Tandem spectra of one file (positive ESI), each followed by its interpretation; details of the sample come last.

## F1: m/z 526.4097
SMALL PEAKS: 85.1020 [C6H13+] 91.0546 [C7H7+] 99.0810 105.0705 117.0913 121.0652 129.0912 [C7H13O2+] 130.0867 [C6H12NO2+] 149.0961 164.0791 177.1128 233.1903 [C16H25O+]
MID-SIZE PEAKS: 87.0445 [C4H7O2+] 89.0602 133.0863 135.0805 [C9H11O+] 294.1700
BIG PEAKS: 163.0753 [C10H11O2+] 526.4161 [precursor]
Call: Ion formula probably C30H56NO6+. Retention time: 7.5 min.

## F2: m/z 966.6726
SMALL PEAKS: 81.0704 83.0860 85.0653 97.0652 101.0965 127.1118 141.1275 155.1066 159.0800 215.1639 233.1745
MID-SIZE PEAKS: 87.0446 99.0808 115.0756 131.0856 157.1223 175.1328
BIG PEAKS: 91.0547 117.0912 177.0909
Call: Low-mass fragments fit 157.1223 C9H17O2+, 131.0856 C10H11+, 127.1118 C8H15O+, 117.0912 C6H13O2+, 115.0756 C6H11O2+, 101.0965 C6H13O+, 99.0808 C6H11O+, 97.0652 C6H9O+, 91.0547 C7H7+, 87.0446 C4H7O2+, 85.0653 C5H9O+, 81.0704 C6H9+. No formula scored well. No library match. Retention time: 7.2 min.

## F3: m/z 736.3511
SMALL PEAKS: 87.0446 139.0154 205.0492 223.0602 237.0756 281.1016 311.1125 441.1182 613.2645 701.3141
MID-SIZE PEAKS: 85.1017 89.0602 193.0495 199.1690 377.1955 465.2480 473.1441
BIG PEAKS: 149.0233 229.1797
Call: Low-mass fragments fit 89.0602 C4H9O2+, 85.1017 C6H13+. No formula scored well. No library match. Retention time: 6.7 min.

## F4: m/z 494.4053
SMALL PEAKS: 81.0703 [C6H9+] 85.1018 91.0548 [C7H7+] 93.0705 95.0859 [C7H11+] 107.0861 [C8H11+] 109.1014 [C8H13+] 117.0912 [C6H13O2+] 119.0858 133.0862 133.1017 139.1115 147.1164 149.0232 161.0957 [C11H13O+] 177.0915 [C11H13O2+] 211.8232 241.1586 [C17H21O+] 269.2481 [C17H33O2+] 297.2200 363.3065 389.2533 438.2710
MID-SIZE PEAKS: 89.0602 175.1118 [C12H15O+] 434.2873
BIG PEAKS: 87.0446 [C4H7O2+] 494.4040 [precursor]
Call: Ion C26H56NO7+, likely [M+NH4]+ of C26H52O7; structure open. A better scan would help confirm this. Retention time: 7.2 min.

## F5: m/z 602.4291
SMALL PEAKS: 83.0496 [C5H7O+] 83.0860 [C6H11+] 89.0602 93.0703 [C7H9+] 107.0858 [C8H11+] 121.1013 [C9H13+] 123.1170 [C9H15+] 131.0704 [C6H11O3+] 133.1011 [C10H13+] 137.1326 [C10H17+] 147.1166 [C11H15+] 149.1326 [C11H17+] 161.1324 [C12H17+] 175.1476 [C13H19+] 523.3632 [C30H51O7+ loss of C2H9NO2]
MID-SIZE PEAKS: 81.0704 [C6H9+] 87.0446 [C4H7O2+] 95.0860 [C7H11+] 109.1015 [C8H13+] 111.0443 [C6H7O2+] 245.2262 [C18H29+] 261.1331 [C12H21O6+] 263.2368 [C18H31O+] 479.3365
BIG PEAKS: 155.0702 [C8H11O3+] 173.0808 [C8H13O4+] 217.1070 [C10H17O5+] 307.2629 [C20H35O2+]
Call: Ion C32H60NO9+, likely [M+NH4]+ of C32H56O9; structure open. Retention time: 7.2 min.

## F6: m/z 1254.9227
SMALL PEAKS: 81.0705 [C6H9+] 83.0862 [C6H11+] 85.0653 [C5H9O+] 127.1119 [C8H15O+] 155.1064 [C9H15O2+] 159.1380 [C9H19O2+] 215.1642 [C12H23O3+] 291.2163
MID-SIZE PEAKS: 87.0446 [C4H7O2+] 97.0653 [C6H9O+] 101.0965 [C6H13O+] 157.1223 [C9H17O2+] 233.1745 [C12H25O4+]
BIG PEAKS: 99.0809 [C6H11O+] 115.0756 [C6H11O2+] 117.0913 [C6H13O2+] 175.1329 [C9H19O3+]
Call: Likely CC(O)COC(C)COC(C)COC(C)COC(C)COC(C)COC(C)COC(C)COC(C)COC(C)COC(C)COC(C)COC(C)COC(C)COC(C)COC(C)COC(C)COC(C)COC(C)COC(C)COC(C)CO (C63H128O22, [M+NH4]+). Retention time: 7.5 min.
Chance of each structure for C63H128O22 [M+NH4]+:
  CC(O)COC(C)COC(C)COC(C)COC(C)COC(C)COC(C)COC(C)COC(C)COC(C)COC(C)COC(C)COC(C)COC(C)COC(C)COC(C)COC(C)COC(C)COC(C)COC(C)COC(C)CO, p=75%
  something else, p=25%

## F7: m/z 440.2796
SMALL PEAKS: 81.0704 [C6H9+] 95.0859 [C7H11+] 105.0702 [C8H9+] 107.0859 [C8H11+] 119.0855 [C9H11+] 145.1011 [C11H13+] 147.0803 [C10H11O+] 149.1324 [C11H17+] 157.1010 [C12H13+] 159.0804 [C11H11O+] 159.1167 [C12H15+] 161.1324 [C12H17+] 171.1167 [C13H15+] 173.0961 [C12H13O+] 241.1944 [C18H25+]
MID-SIZE PEAKS: 91.0547 [C7H7+] 109.1014 [C8H13+] 121.0649 [C8H9O+] 147.1167 [C11H15+] 161.0959 [C11H13O+] 173.1323 [C13H17+] 185.1323 [C14H17+] 211.1478 [C16H19+] 213.1272 [C15H17O+] 251.1791 [C19H23+] 287.2003 [C19H27O2+]
BIG PEAKS: 269.1897 [C19H25O+] 405.2421 [C27H33O3+ loss of H2O + NH3]
Call: Ion formula probably C27H38NO4+. Retention time: 6.8 min.

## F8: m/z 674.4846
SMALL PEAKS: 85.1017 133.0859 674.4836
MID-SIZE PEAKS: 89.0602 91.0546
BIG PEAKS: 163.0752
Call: Ranked ion formulas (unconfirmed): C36H68NO10+ (97% of fragment height). Under C36H68NO10+: main product ions: 163.0752 C10H11O2+, 91.0546 C7H7+, 85.1017 C6H13+. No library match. Retention time: 7.4 min.

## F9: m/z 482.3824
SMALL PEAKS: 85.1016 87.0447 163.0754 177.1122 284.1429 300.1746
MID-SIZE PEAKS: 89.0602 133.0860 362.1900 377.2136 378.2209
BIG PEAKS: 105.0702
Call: Low-mass fragments fit 133.0860 C6H13O3+, 105.0702 C8H9+, 89.0602 C4H9O2+. No formula scored well. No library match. Retention time: 7.5 min.

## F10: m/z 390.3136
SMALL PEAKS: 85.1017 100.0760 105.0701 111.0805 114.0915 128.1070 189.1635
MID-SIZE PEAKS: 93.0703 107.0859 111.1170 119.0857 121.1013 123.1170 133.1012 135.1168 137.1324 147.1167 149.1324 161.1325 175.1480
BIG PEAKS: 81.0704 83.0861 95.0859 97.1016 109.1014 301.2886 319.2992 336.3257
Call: Low-mass fragments fit 161.1325 C12H17+, 149.1324 C11H17+, 147.1167 C11H15+, 137.1324 C10H17+, 135.1168 C10H15+, 133.1012 C10H13+, 128.1070 C7H14NO+, 123.1170 C9H15+, 121.1013 C9H13+, 119.0857 C9H11+, 114.0915 C6H12NO+, 111.1170 C8H15+, 111.0805 C7H11O+, 109.1014 C8H13+, 107.0859 C8H11+, 105.0701 C8H9+, 100.0760 C5H10NO+, 97.1016 C7H13+, 95.0859 C7H11+, 93.0703 C7H9+, 85.1017 C6H13+, 83.0861 C6H11+, 81.0704 C6H9+. No formula scored well. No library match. Retention time: 7.1 min.

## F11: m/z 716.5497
SMALL PEAKS: 81.0705 83.0861 [C6H11+] 97.1016 [C7H13+] 99.0806 [C6H11O+] 100.0762 101.0963 [C6H13O+] 115.0755 [C6H11O2+] 131.0705 135.0804 [C9H11O+] 159.1381 [C9H19O2+] 175.1335 213.2217 221.1390 227.0828 229.0796 257.2475 [C16H33O2+] 301.2741 671.4926 [C34H71O12+ loss of C2H7N]
MID-SIZE PEAKS: 85.1017 [C6H13+] 87.0445 [C4H7O2+] 117.0912 [C6H13O2+] 177.1122 [C8H17O4+] 575.5035
BIG PEAKS: 89.0602 [C4H9O2+] 133.0859 [C6H13O3+] 716.5513 [precursor]
Call: Tentatively CCCCCCCCCCCCCCOCCOCCOCCOCCOCCOCCOCCOCCOCCOCCOCCO or a related isomer (C36H74O12, [M+NH4]+). Class: Organooxygen compounds. Retention time: 6.9 min.
Chance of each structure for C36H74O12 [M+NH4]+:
  CCCCCCCCCCCCCCOCCOCCOCCOCCOCCOCCOCCOCCOCCOCCOCCO, p=65%
  something else, p=35%

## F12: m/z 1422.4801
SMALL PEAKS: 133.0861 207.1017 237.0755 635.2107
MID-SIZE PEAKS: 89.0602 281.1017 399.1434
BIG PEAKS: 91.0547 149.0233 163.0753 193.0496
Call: Low-mass fragments fit 91.0547 C7H7+, 89.0602 C4H9O2+. No formula scored well. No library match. Retention time: 6.7 min.

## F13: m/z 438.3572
SMALL PEAKS: 80.0551 87.0448 [C4H7O2+] 89.9592 97.1022 [C7H13+] 107.0700 [C4H11O3+] 117.0914 [C6H13O2+] 130.0863 [C6H12NO2+] 132.0112 221.1382
MID-SIZE PEAKS: 85.1019 [C6H13+] 91.0550 [C7H7+] 102.0685 177.1125
BIG PEAKS: 89.0602 133.0859 163.0753 [C10H11O2+] 164.0783
Call: Ion formula probably C26H48NO4+. Retention time: 7.6 min.

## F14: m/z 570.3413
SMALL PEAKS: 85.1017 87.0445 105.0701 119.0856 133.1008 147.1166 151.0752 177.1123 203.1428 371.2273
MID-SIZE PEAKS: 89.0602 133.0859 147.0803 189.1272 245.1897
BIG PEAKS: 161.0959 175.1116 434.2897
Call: Ranked ion formulas (unconfirmed): C33H48NO7+ (95% of fragment height). Under C33H48NO7+: assigned ions: 434.2897 C25H40NO5+, 245.1897 C17H25O+, 203.1428 C14H19O+, 189.1272 C13H17O+, 175.1116 C12H15O+, 161.0959 C11H13O+, 147.0803 C10H11O+, 133.1008 C10H13+, 105.0701 C8H9+, 87.0445 C4H7O2+, 85.1017 C6H13+. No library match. Retention time: 7.0 min.

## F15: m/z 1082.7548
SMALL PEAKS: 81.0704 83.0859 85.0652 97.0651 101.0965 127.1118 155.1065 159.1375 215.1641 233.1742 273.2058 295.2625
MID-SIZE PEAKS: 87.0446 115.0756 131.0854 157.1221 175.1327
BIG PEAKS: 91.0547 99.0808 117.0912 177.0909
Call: Low-mass fragments fit 131.0854 C10H11+, 127.1118 C8H15O+, 117.0912 C6H13O2+, 115.0756 C6H11O2+, 101.0965 C6H13O+, 99.0808 C6H11O+, 97.0651 C6H9O+, 91.0547 C7H7+, 87.0446 C4H7O2+, 85.0652 C5H9O+, 81.0704 C6H9+. No formula scored well. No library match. Retention time: 7.4 min.

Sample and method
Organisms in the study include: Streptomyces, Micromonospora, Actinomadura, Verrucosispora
Mass spectrometer: Q Exactive
Time: 7 days
Strain: PTE-017
Material: bacterial culture crude extract
Method: Q Exactive, C18, positive mode
Extract: ethyl acetate
Medium: medium A1
Title: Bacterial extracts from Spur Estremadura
